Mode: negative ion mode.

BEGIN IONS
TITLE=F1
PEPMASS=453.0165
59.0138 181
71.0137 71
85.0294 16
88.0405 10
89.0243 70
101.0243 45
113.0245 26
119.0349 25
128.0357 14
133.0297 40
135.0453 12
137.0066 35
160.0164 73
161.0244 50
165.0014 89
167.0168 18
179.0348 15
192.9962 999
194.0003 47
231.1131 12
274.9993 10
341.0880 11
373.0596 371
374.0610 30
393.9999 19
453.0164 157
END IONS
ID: Losses from the precursor: SO3 to 373.0596. By mass alone: 89.0243 C3H5O3-, 71.0137 C3H3O2-, 59.0138 C2H3O2-. CE 27.5.

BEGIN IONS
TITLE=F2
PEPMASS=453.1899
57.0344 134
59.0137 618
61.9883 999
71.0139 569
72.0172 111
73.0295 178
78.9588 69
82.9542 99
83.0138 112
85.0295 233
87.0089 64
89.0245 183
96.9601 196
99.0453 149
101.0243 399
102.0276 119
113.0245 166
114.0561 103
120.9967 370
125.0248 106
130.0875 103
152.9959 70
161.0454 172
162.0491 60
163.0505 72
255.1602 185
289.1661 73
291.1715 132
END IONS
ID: By mass alone: 130.0875 C6H12NO2-, 125.0248 C6H5O3-, 114.0561 C5H8NO2-, 113.0245 C5H5O3-, 101.0243 C4H5O3-, 99.0453 C5H7O2-, 89.0245 C3H5O3-, 87.0089 C3H3O3-, 85.0295 C4H5O2-, 83.0138 C4H3O2-, 73.0295 C3H5O2-, 71.0139 C3H3O2-, 59.0137 C2H3O2-, 57.0344 C3H5O-. Commonly read as 113.0245 (hexuronic acid or hexose fragment), 89.0245 (lactate), though other structures fit. CE 27.5.

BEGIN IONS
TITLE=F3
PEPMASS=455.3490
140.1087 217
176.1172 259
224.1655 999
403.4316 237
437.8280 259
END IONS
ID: Tentative formulas, best first: C25H47N2O5- (score 0.50, explains 66%). If C25H47N2O5-: fragment formulas: 224.1655 C13H22NO2-, 140.1087 C8H14NO-. CE 27.5.

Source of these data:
Study organism: Pinellia ternata
Instrument: Q Exactive
Dataset: Reference metabolome of Pinellia ternata, several tissues, redundant spectra removed
